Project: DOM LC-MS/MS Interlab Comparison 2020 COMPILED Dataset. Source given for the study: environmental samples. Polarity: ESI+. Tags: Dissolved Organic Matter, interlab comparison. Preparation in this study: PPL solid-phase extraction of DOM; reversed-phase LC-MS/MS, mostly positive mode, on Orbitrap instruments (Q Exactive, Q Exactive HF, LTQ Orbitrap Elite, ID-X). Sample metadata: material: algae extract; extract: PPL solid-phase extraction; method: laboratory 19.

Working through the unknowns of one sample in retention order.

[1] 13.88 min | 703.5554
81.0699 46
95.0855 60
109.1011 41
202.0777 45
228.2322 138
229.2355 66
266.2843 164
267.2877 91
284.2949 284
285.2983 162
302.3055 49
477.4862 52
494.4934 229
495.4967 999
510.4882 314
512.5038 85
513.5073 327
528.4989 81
Ion formula C39H76NO9+; adduct and structure open. What was isolated is the M+1 isotope of that ion.

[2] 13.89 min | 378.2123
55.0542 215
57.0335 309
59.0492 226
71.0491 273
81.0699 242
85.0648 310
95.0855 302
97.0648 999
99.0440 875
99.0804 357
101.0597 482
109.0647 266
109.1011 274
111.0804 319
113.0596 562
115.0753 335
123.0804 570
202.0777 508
Ion formula probably C17H32NO8+.
Assigned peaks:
55.0542 = C4H7+
57.0335 = C3H5O+
59.0492 = C3H7O+
71.0491 = C4H7O+
81.0699 = C6H9+
85.0648 = C5H9O+
95.0855 = C7H11+
97.0648 = C6H9O+
99.0440 = C5H7O2+
99.0804 = C6H11O+
101.0597 = C5H9O2+
109.0647 = C7H9O+
109.1011 = C8H13+
111.0804 = C7H11O+
113.0596 = C6H9O2+
115.0753 = C6H11O2+

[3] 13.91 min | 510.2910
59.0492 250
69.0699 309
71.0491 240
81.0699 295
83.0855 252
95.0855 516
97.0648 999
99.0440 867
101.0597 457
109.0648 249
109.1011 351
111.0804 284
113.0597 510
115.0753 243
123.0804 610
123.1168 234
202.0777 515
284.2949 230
Formula candidates: C23H44NO11+ (score 0.81, explains 100%). Top candidate: [M+NH4]+ of C23H40O11. If C23H44NO11+: assigned ions: 284.2949 C18H38NO+, 115.0753 C6H11O2+, 113.0597 C6H9O2+, 111.0804 C7H11O+, 109.1011 C8H13+, 109.0648 C7H9O+, 101.0597 C5H9O2+, 99.0440 C5H7O2+, 97.0648 C6H9O+, 95.0855 C7H11+, 83.0855 C6H11+, 81.0699 C6H9+, 71.0491 C4H7O+, 69.0699 C5H9+, 59.0492 C3H7O+. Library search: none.

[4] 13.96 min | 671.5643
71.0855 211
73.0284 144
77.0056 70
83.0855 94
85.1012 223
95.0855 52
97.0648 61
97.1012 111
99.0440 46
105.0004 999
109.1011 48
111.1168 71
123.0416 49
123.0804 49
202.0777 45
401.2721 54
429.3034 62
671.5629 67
C40H79O5S+; most likely C40H78O5S as [M+H]+. No structure assigned.
Assigned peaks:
71.0855 = C5H11+
73.0284 = C3H5O2+
77.0056 = C2H5OS+
83.0855 = C6H11+
85.1012 = C6H13+
95.0855 = C7H11+
97.0648 = C6H9O+
97.1012 = C7H13+
99.0440 = C5H7O2+
105.0004 = C3H5O2S+
109.1011 = C8H13+
111.1168 = C8H15+
401.2721 = C22H41O4S+
429.3034 = C24H45O4S+
671.5629 = precursor

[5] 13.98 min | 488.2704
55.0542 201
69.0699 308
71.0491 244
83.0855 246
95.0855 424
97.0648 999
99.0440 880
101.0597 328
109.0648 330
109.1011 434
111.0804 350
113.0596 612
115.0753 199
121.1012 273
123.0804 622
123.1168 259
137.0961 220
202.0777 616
C20H42NO12+; most likely C20H38O12 as [M+NH4]+. No structure assigned.
Assigned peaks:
55.0542 = C4H7+
69.0699 = C5H9+
71.0491 = C4H7O+
83.0855 = C6H11+
95.0855 = C7H11+
97.0648 = C6H9O+
99.0440 = C5H7O2+
101.0597 = C5H9O2+
109.0648 = C7H9O+
109.1011 = C8H13+
111.0804 = C7H11O+
113.0596 = C6H9O2+
115.0753 = C6H11O2+

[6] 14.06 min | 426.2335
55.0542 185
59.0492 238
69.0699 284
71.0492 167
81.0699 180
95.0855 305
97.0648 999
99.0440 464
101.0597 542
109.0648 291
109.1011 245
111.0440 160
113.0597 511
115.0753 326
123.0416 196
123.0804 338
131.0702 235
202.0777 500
C18H36NO10+; most likely C18H32O10 as [M+NH4]+. No structure assigned.
Assigned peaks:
55.0542 = C4H7+
59.0492 = C3H7O+
69.0699 = C5H9+
71.0492 = C4H7O+
81.0699 = C6H9+
95.0855 = C7H11+
97.0648 = C6H9O+
99.0440 = C5H7O2+
101.0597 = C5H9O2+
109.0648 = C7H9O+
109.1011 = C8H13+
111.0440 = C6H7O2+
113.0597 = C6H9O2+
115.0753 = C6H11O2+
131.0702 = C6H11O3+

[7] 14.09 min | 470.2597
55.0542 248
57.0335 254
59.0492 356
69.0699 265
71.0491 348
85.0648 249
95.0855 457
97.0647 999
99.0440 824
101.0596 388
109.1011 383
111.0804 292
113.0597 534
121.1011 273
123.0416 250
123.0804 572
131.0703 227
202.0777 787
C20H40NO11+; most likely C20H36O11 as [M+NH4]+. No structure assigned.
Assigned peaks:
55.0542 = C4H7+
57.0335 = C3H5O+
59.0492 = C3H7O+
69.0699 = C5H9+
71.0491 = C4H7O+
85.0648 = C5H9O+
95.0855 = C7H11+
97.0647 = C6H9O+
99.0440 = C5H7O2+
101.0596 = C5H9O2+
109.1011 = C8H13+
111.0804 = C7H11O+
113.0597 = C6H9O2+
131.0703 = C6H11O3+

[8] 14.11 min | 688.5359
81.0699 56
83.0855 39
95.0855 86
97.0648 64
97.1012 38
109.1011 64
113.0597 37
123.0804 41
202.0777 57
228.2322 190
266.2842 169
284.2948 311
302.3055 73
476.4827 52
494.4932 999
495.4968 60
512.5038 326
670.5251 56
[M+H]+ of C38H73NO9; probably alpha-glucuronyl ceramide, CCCCCCCCCCCCCCCC(O)C(COC1OC(C(=O)O)C(O)C(O)C1O)NC(=O)CCCCCCCCCCCCC or a near isomer. Likely class: Sphingolipids.
Assigned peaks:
81.0699 = C6H9+
95.0855 = C7H11+
97.0648 = C6H9O+
109.1011 = C8H13+
228.2322 = C14H30NO+
266.2842 = C18H36N+
284.2948 = C18H38NO+
302.3055 = C18H40NO2+
476.4827 = C32H62NO+
494.4932 = C32H64NO2+ (loss of C6H10O7)
512.5038 = C32H66NO3+ (loss of C6H8O6)
670.5251 = C38H72NO8+ (loss of H2O)
Structure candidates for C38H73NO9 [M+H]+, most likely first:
alpha-glucuronyl ceramide, CCCCCCCCCCCCCCCC(O)C(COC1OC(C(=O)O)C(O)C(O)C1O)NC(=O)CCCCCCCCCCCCC: 0.73
not listed: 0.27

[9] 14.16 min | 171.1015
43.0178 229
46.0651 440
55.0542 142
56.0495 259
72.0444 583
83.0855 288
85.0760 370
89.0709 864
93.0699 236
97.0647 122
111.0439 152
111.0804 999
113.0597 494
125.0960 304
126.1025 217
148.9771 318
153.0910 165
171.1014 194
C9H15O3+; most likely C9H14O3 as [M+H]+. No structure assigned.

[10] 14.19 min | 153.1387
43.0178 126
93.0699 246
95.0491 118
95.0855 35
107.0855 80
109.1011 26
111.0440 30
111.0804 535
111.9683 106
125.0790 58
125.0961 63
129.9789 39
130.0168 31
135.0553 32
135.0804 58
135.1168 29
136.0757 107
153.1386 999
Ion formula C9H17N2+; adduct and structure open. This ion alone may not settle the call.

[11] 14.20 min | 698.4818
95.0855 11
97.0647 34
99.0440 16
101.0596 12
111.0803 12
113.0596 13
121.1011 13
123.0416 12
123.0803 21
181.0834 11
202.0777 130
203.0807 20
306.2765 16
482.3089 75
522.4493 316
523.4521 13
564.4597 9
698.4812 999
C36H69NNaO10+; most likely C36H69NO10 as [M+Na]+. No structure assigned. This ion alone may not settle the call.
Assigned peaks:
97.0647 = C6H9O+
99.0440 = C5H7O2+
113.0596 = C6H9O2+
306.2765 = C18H37NNaO+
482.3089 = C24H45NNaO7+
522.4493 = C30H61NNaO4+ (loss of C6H8O6)
698.4812 = precursor

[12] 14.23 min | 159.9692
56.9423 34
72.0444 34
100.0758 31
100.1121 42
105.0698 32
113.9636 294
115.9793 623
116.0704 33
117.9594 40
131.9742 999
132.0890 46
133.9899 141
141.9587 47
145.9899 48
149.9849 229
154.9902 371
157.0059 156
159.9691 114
Likely inorganic or metal-containing ion.

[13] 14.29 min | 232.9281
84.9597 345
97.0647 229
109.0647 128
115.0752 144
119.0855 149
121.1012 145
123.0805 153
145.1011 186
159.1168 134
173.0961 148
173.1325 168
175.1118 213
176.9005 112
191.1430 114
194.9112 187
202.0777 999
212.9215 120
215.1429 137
Mass differences fit HF to 212.9215. No formula scored well. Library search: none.

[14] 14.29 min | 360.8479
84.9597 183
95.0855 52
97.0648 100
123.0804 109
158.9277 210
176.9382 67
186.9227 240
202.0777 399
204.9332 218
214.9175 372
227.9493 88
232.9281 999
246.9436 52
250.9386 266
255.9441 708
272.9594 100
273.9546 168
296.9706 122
Likely inorganic or metal-containing ion.

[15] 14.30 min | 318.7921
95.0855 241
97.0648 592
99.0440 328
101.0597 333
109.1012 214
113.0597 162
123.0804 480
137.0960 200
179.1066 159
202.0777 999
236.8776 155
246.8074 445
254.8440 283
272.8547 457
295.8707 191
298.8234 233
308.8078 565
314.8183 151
Low-mass fragments fit 113.0597 C6H9O2+, 109.1012 C8H13+, 101.0597 C5H9O2+, 99.0440 C5H7O2+, 97.0648 C6H9O+, 95.0855 C7H11+. No formula scored well. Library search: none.

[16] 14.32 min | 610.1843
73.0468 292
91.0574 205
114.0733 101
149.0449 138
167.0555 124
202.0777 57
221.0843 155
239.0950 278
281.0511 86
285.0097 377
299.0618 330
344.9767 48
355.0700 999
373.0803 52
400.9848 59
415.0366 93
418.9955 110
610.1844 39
Likely siloxane background ion.

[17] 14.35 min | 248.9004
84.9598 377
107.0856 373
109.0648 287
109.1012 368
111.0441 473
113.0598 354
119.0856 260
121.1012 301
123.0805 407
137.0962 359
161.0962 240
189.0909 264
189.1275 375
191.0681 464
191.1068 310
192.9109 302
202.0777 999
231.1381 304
No formula scored well. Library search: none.

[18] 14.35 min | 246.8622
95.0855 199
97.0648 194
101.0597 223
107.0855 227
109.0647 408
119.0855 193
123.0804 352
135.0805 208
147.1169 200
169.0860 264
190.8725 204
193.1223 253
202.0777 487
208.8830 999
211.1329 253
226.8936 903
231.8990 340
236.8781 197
No formula scored well. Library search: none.

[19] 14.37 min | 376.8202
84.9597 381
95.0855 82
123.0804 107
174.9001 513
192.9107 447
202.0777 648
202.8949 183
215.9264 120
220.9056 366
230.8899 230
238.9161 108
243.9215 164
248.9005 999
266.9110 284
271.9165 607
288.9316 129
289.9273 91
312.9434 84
Likely inorganic or metal-containing ion.

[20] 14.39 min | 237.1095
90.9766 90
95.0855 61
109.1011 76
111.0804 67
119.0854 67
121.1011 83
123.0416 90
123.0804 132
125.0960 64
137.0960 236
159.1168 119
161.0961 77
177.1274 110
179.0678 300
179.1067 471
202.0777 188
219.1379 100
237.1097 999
Ion formula probably C11H18NaO4+. The call may need more than this one scan.
Assigned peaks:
95.0855 = C7H11+ (loss of C4H7NaO4)
109.1011 = C8H13+ (loss of C3H5NaO4)
111.0804 = C7H11O+ (loss of C4H7NaO3)
119.0854 = C9H11+ (loss of C2H7NaO4)
123.0416 = C5H8NaO2+ (loss of C6H10O2)
161.0961 = C11H13O+ (loss of H5NaO3)
179.0678 = C8H12NaO3+ (loss of C3H6O)
179.1067 = C11H15O2+ (loss of H3NaO2)
237.1097 = precursor

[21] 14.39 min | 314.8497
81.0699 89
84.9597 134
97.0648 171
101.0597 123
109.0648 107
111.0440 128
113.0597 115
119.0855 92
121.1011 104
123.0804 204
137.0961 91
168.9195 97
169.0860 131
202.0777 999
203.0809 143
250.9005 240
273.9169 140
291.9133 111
Low-mass fragments fit 113.0597 C6H9O2+, 111.0440 C6H7O2+, 109.0648 C7H9O+, 101.0597 C5H9O2+, 97.0648 C6H9O+, 81.0699 C6H9+. No formula scored well. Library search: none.

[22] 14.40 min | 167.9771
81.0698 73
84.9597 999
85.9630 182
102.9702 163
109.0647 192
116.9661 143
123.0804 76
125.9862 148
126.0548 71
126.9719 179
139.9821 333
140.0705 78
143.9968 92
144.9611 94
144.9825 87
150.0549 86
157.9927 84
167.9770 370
Mass differences fit CO to 139.9821. No formula scored well. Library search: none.

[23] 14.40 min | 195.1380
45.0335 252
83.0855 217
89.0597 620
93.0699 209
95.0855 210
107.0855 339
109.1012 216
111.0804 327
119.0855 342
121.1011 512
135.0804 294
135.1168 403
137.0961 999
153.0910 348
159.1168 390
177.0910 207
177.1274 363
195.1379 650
C12H19O2+; most likely C12H18O2 as [M+H]+. No structure assigned.
Assigned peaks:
45.0335 = C2H5O+ (loss of C10H14O)
83.0855 = C6H11+ (loss of C6H8O2)
93.0699 = C7H9+ (loss of C5H10O2)
95.0855 = C7H11+ (loss of C5H8O2)
107.0855 = C8H11+ (loss of C4H8O2)
109.1012 = C8H13+ (loss of C4H6O2)
111.0804 = C7H11O+ (loss of C5H8O)
119.0855 = C9H11+ (loss of C3H8O2)
135.0804 = C9H11O+ (loss of C3H8O)
135.1168 = C10H15+ (loss of C2H4O2)
153.0910 = C9H13O2+ (loss of C3H6)
159.1168 = C12H15+ (loss of 2 H2O)
177.1274 = C12H17O+ (loss of H2O)
195.1379 = precursor

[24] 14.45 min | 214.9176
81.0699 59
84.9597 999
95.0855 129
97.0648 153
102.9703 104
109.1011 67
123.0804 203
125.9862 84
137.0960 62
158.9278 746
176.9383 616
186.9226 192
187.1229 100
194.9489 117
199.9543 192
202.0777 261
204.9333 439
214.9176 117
Mass differences fit CO to 186.9226. No formula scored well. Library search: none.

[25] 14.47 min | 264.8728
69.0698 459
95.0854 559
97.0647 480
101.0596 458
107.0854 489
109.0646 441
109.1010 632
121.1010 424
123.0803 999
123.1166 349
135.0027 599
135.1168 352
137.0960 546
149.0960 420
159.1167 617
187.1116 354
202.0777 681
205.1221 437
No formula scored well. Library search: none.
